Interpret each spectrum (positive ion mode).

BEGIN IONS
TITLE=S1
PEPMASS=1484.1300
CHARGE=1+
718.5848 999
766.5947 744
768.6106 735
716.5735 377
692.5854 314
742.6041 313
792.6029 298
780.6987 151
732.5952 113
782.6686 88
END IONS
Ion formula probably C84H161N2O14P2+. This ion alone may not settle the call. Some main peaks are unassigned, so the spectrum may be mixed. Observed at 41.9 min.

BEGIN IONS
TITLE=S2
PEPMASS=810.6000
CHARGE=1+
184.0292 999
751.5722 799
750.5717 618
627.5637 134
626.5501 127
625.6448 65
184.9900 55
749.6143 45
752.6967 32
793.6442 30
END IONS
Ion formula probably C46H85NO8P+. This scan alone may not settle the call. Some main peaks are unassigned, so the spectrum may be mixed. Observed at 43.3 min.

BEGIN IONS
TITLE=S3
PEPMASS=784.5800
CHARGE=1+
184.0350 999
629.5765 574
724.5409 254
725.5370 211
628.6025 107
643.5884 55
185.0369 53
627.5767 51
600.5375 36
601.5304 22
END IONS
Tentatively the lipid PC 36:3 (C44H82NO8P, [M+H]+). Observed at 47.0 min.
Peaks: 628.6025 = C42H78NO2+; 184.0350 = C8H8O5+•

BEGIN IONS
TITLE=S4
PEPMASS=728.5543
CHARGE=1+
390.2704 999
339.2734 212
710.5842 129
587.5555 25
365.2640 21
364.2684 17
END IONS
The ion is C41H79NO7P+. This scan alone may not settle the call. Observed at 48.0 min.

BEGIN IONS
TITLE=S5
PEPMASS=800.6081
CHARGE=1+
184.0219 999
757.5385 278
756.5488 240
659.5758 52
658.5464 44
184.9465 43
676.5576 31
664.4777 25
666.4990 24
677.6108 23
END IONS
Ion formula probably C45H87NO8P+. This scan alone may not settle the call. Observed at 48.1 min.

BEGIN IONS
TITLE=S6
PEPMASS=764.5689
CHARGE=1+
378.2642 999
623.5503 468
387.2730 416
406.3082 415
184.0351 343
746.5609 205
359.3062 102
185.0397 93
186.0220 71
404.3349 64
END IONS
Precursor loses H2O to 746.5609, C2H8NO4P to 623.5503. Observed at 48.7 min.

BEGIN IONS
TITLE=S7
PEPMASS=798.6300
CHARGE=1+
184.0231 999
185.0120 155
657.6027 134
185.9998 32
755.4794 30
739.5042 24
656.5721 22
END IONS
Ion formula probably C46H89NO7P+. This scan alone may not settle the call. Observed at 49.5 min.

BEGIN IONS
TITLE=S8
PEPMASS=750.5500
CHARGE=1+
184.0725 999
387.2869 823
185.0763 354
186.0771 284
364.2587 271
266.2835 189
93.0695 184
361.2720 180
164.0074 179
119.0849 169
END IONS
Fragments with one fitting formula: 119.0849 C9H11+, 93.0695 C7H9+. Observed at 50.2 min.

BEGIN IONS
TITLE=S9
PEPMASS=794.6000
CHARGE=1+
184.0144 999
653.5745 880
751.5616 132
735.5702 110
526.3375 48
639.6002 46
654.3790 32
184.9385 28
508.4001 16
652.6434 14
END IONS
Ion formula probably C46H85NO7P+. This scan alone may not settle the call. Observed at 50.4 min.
Peaks: 751.5616 = C44H80O7P+ loss of C2H5N; 184.0144 = C7H7NO3P+

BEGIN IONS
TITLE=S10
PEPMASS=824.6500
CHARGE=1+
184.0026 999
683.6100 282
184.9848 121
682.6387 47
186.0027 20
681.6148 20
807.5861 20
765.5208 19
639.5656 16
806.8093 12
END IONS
Ion formula probably C48H91NO7P+. Likely class: Glycerophospholipids. Observed at 50.6 min.

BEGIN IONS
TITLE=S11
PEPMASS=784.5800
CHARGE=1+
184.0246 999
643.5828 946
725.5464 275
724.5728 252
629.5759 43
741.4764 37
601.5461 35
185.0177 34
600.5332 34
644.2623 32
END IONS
Ion formula probably C44H83NO8P+. This scan alone may not settle the call. Observed at 51.1 min.

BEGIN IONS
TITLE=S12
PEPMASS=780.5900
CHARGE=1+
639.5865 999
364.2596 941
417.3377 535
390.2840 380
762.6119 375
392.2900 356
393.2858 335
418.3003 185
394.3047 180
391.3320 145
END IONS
Ion formula probably C45H83NO7P+. This scan alone may not settle the call. Observed at 51.3 min.
Peaks: 417.3377 = C30H43N+•; 394.3047 = C20H45NO4P+; 393.2858 = C23H39NO4+•; 392.2900 = C20H43NO4P+; 391.3320 = C22H48O3P+; 364.2596 = C18H39NO4P+

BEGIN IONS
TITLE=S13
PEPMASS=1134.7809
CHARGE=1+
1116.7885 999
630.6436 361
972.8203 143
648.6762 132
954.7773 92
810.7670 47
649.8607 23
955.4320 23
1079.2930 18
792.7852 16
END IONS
Ion formula probably C60H112NO18+. Some main peaks are unassigned, so the spectrum may be mixed. Observed at 51.6 min.

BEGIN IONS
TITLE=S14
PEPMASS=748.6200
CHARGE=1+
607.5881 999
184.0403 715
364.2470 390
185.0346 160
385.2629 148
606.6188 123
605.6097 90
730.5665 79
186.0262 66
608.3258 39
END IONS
Ion formula probably C42H87NO7P+. This scan alone may not settle the call. Observed at 51.7 min.
Peaks: 364.2470 = C21H34NO4+; 185.0346 = C8H10O3P+

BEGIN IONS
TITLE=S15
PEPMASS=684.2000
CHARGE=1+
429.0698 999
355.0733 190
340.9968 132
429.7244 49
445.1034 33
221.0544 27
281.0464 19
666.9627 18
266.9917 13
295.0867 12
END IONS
Likely siloxane background ion. This scan alone may not settle the call. Observed at 51.8 min.

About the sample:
Source: Homo sapiens
MS platform: LTQ Orbitrap Velos
Preparation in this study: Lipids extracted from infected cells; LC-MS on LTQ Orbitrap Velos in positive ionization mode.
Sample: time: 60 h post-infection; method: lipidomics, positive ionization, LTQ Orbitrap Velos; material: cells; strain: 2B4; dose: MOI 5; treatment: mock infection
Project: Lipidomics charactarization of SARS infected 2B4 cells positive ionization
